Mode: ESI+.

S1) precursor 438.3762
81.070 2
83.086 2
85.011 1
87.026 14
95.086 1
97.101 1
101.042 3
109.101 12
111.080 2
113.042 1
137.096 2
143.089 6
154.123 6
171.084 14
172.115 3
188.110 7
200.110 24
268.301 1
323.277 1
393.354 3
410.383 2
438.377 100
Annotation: Precursor loses CH3NO to 393.354. Candidate ion formulas, none certain: C27H52NOS+, score 0.90. If right, neutral C27H51NOS, [M+H]+. Under C27H52NOS+: peaks explained: 410.383 C26H52NS+, 393.354 C26H49S+, 323.277 C21H39S+, 268.301 C18H38N+, 200.110 C10H18NOS+, 188.110 C9H18NOS+, 172.115 C9H18NS+, 171.084 C9H15OS+, 154.123 C9H16NO+, 143.089 C8H15S+, 137.096 C9H13O+, 113.042 C6H9S+, 111.080 C7H11O+, 109.101 C8H13+, 101.042 C5H9S+, 97.101 C7H13+, 87.026 C4H7S+, 83.086 C6H11+, 81.070 C6H9+. tR 8.3 min.

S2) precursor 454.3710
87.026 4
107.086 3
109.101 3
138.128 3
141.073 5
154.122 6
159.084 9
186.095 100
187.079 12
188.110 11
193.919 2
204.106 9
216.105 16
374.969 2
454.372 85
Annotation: Candidate ion formulas, none certain: C27H52NO2S+, score 0.45. tR 7.5 min.

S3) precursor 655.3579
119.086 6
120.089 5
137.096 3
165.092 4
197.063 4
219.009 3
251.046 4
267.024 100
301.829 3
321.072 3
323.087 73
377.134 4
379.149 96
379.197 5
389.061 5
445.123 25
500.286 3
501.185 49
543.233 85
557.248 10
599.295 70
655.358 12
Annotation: Precursor loses C4H8 to 599.295. By mass alone: 119.086 C9H11+. Candidate ion formulas, none certain: C36H51N2O9+, score 0.10. tR 7.6 min.

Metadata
Organism or sample type: Homo sapiens
Mass spectrometer: Q Exactive
Study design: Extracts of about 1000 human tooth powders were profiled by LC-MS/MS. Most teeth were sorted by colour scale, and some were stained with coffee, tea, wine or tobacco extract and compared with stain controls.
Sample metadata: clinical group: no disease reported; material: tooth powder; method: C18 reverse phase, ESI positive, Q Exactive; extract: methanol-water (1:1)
Data set: phase2 1000 teeth
Tags: Teeth, Stains
